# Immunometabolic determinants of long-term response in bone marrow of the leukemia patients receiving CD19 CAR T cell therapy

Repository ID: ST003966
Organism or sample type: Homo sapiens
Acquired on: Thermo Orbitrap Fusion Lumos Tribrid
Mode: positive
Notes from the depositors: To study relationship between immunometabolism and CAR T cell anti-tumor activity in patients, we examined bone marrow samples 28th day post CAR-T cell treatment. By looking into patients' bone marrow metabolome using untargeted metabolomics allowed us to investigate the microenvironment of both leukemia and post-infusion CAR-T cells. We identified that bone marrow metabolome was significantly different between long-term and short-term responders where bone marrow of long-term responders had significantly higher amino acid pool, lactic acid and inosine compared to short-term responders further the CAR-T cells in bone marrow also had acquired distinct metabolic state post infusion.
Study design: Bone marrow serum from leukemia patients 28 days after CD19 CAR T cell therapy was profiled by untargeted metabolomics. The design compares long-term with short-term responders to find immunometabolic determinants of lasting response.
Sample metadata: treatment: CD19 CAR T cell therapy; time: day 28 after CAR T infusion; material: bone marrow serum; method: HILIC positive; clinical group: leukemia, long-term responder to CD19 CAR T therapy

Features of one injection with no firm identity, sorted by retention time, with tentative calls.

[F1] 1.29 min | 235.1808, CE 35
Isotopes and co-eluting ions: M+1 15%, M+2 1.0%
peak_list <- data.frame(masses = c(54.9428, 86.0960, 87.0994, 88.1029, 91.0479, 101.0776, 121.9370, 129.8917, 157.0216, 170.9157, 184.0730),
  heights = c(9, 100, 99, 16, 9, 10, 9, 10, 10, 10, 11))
Ion C14H23N2O+, likely [M+H]+ of C14H22N2O; structure open. Much of the strong signal is not assigned to this ion.

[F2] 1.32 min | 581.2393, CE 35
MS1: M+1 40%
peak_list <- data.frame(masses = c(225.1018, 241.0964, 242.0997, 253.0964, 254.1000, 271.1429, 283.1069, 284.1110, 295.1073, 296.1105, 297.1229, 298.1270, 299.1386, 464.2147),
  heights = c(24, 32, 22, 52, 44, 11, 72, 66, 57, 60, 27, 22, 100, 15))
Tentative composition C33H33N4O6+. A better scan would help confirm this.
Assigned peaks: 225.1018 = C14H13N2O+ | 241.0964 = C14H13N2O2+ | 242.0997 = C9H14N4O4+• | 253.0964 = C15H13N2O2+ | 254.1000 = C10H14N4O4+• | 271.1429 = C16H19N2O2+ | 283.1069 = C16H15N2O3+ | 284.1110 = C13H18NO6+ | 295.1073 = C17H15N2O3+ | 296.1105 = C12H16N4O5+• | 297.1229 = C17H17N2O3+ | 298.1270 = C14H20NO6+ | 299.1386 = C17H19N2O3+

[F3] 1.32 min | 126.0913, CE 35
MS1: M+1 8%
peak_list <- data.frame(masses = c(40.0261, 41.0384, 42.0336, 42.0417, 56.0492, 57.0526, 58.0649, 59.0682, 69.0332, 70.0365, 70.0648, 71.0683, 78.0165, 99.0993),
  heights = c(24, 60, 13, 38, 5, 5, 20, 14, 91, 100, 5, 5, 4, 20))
Composition C7H12NO+; not identified further. May be an in-source fragment. Much of the strong signal is not assigned to this ion.

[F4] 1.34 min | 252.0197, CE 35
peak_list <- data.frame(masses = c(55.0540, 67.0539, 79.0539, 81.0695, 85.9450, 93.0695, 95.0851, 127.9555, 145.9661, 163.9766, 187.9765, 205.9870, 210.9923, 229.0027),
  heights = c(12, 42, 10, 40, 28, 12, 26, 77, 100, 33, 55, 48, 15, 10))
Likely inorganic or metal-containing ion. A better scan would help confirm this.

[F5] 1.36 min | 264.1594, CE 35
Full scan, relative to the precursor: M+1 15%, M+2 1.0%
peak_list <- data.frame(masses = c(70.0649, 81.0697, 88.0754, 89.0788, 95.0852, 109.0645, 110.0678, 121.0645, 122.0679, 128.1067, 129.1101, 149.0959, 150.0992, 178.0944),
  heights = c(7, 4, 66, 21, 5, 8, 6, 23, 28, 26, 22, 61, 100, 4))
Ion C15H22NO3+, likely [M+H]+ of C15H21NO3; structure open.
Possible structures for C15H21NO3 [M+H]+ (probability): 1-(4-methoxyphenyl)-2-methyl-2-morpholin-4-ylpropan-1-one, COc1ccc(C(=O)C(C)(C)N2CCOCC2)cc1, p=27% | 1-(3-methoxyphenyl)-2-methyl-2-morpholin-4-ylpropan-1-one, COc1cccc(C(=O)C(C)(C)N2CCOCC2)c1, p=5% | 2-(4-methoxyphenyl)-2-methyl-1-morpholin-4-ylpropan-1-one, COc1ccc(C(C)(C)C(=O)N2CCOCC2)cc1, p=4% | none of these, p=64%
Assigned peaks: 70.0649 = C4H8N+ | 81.0697 = C6H9+ | 88.0754 = C4H10NO+ | 95.0852 = C7H11+ | 109.0645 = C7H9O+ | 121.0645 = C8H9O+ | 128.1067 = C7H14NO+ | 149.0959 = C10H13O+

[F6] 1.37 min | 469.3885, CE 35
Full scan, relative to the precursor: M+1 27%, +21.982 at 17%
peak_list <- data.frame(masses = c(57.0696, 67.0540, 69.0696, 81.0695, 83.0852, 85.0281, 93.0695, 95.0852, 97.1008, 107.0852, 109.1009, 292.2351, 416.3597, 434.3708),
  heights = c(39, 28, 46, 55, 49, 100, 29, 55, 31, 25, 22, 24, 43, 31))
Candidate ion formulas, none certain: C28H53O5+ (85% of fragment height). Top candidate: [M+H]+ of C28H52O5. Under C28H53O5+: main product ions: 109.1009 C8H13+, 107.0852 C8H11+, 97.1008 C7H13+, 95.0852 C7H11+, 93.0695 C7H9+, 85.0281 C4H5O2+, 83.0852 C6H11+, 81.0695 C6H9+, 69.0696 C5H9+, 67.0540 C5H7+, 57.0696 C4H9+. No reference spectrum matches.

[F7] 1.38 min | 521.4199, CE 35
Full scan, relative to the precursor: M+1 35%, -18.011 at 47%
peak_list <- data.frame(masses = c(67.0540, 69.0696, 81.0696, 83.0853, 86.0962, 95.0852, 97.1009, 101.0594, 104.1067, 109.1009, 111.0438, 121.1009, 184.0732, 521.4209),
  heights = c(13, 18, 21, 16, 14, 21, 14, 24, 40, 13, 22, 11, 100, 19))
By mass alone: 121.1009 C9H13+, 111.0438 C6H7O2+, 109.1009 C8H13+, 104.1067 C5H14NO+, 101.0594 C5H9O2+, 97.1009 C7H13+, 95.0852 C7H11+, 86.0962 C5H12N+, 83.0853 C6H11+, 81.0696 C6H9+, 69.0696 C5H9+, 67.0540 C5H7+. Possible markers: 104.1067 (choline). No formula scored well. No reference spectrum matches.

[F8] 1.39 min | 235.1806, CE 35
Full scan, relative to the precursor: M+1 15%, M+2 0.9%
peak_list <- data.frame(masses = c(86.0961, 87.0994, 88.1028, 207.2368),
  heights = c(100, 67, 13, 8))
Ion C14H23N2O+, likely [M+H]+ of C14H22N2O; structure open.
Assigned peaks: 86.0961 = C5H12N+

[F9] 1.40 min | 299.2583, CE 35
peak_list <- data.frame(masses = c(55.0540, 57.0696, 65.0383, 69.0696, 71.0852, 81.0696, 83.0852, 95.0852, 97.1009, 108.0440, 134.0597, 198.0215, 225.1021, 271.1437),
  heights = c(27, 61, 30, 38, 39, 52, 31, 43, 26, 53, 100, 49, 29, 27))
By mass alone: 97.1009 C7H13+, 95.0852 C7H11+, 83.0852 C6H11+, 81.0696 C6H9+, 71.0852 C5H11+, 69.0696 C5H9+, 65.0383 C5H5+, 57.0696 C4H9+, 55.0540 C4H7+. No formula scored well. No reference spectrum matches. The spectrum may be mixed.

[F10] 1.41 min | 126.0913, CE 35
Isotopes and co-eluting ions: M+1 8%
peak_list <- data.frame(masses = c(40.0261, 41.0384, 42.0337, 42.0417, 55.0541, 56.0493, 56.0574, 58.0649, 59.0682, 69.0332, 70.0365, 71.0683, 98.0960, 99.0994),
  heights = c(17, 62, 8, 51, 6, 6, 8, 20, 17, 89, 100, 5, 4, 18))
Composition C7H12NO+; not identified further. May be an in-source fragment. Much of the strong signal is not assigned to this ion.

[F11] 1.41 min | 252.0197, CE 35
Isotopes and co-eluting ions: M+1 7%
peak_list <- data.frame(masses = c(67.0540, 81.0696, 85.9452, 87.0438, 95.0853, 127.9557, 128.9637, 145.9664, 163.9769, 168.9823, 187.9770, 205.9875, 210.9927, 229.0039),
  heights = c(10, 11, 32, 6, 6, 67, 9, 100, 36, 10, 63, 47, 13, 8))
Likely inorganic or metal-containing ion. A better scan would help confirm this.

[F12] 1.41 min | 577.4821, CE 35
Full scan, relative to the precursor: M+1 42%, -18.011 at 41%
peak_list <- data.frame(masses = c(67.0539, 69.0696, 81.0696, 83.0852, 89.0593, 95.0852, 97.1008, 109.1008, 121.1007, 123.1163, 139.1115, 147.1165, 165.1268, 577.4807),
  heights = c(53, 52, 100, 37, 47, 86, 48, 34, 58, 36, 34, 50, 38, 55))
Tentatively the lipid FA 36:3;O4 (C36H66O6, [M+H-H2O]+).
Assigned peaks: 67.0539 = C5H7+ | 69.0696 = C5H9+ | 81.0696 = C6H9+ | 83.0852 = C6H11+ | 95.0852 = C7H11+ | 97.1008 = C7H13+ | 109.1008 = C8H13+ | 121.1007 = C9H13+ | 123.1163 = C9H15+ | 139.1115 = C9H15O+ | 147.1165 = C11H15+ | 165.1268 = C11H17O+ | 577.4807 = C36H65O5+ (precursor)

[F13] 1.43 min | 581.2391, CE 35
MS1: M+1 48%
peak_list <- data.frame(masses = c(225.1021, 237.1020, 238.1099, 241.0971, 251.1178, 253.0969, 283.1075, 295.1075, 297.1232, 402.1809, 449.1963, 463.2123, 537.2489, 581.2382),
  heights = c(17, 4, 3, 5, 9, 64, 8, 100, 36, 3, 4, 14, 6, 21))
Ion C33H33N4O6+, likely [M+H]+ of C33H32N4O6; structure open. Likely class: Tetrapyrroles and derivatives.
Assigned peaks: 225.1021 = C14H13N2O+ | 241.0971 = C14H13N2O2+ | 251.1178 = C16H15N2O+ | 253.0969 = C15H13N2O2+ | 283.1075 = C16H15N2O3+ | 295.1075 = C17H15N2O3+ | 297.1232 = C17H17N2O3+ | 537.2489 = C32H33N4O4+ loss of CO2 | 581.2382 = C33H33N4O6+ (precursor)

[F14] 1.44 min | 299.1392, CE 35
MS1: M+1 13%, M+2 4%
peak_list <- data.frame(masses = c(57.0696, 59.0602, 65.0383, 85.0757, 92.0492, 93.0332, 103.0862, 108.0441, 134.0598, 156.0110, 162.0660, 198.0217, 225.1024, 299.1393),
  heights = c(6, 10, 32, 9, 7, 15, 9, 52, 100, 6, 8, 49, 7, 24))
Ion C17H19N2O3+, likely [M+H]+ of C17H18N2O3; structure open. A better scan would help confirm this.
Assigned peaks: 57.0696 = C4H9+ | 59.0602 = C2H7N2+ | 65.0383 = C5H5+ | 85.0757 = C4H9N2+ | 92.0492 = C6H6N+ | 93.0332 = C6H5O+ | 103.0862 = C4H11N2O+ | 108.0441 = C6H6NO+ | 134.0598 = C8H8NO+ | 225.1024 = C14H13N2O+ loss of C3H6O2 | 299.1393 = C17H19N2O3+ (precursor)

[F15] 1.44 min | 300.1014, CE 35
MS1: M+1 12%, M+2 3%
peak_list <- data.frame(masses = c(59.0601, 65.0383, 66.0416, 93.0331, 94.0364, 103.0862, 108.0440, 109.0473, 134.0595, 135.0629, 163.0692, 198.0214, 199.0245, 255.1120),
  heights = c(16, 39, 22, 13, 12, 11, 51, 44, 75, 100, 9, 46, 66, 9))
Tentative composition C12H18N3O4S+. Likely class: Benzene and substituted derivatives.
Assigned peaks: 59.0601 = C2H7N2+ | 65.0383 = C5H5+ | 93.0331 = C6H5O+ | 103.0862 = C4H11N2O+ | 108.0440 = C6H6NO+ | 134.0595 = C8H8NO+ | 198.0214 = C8H8NO3S+
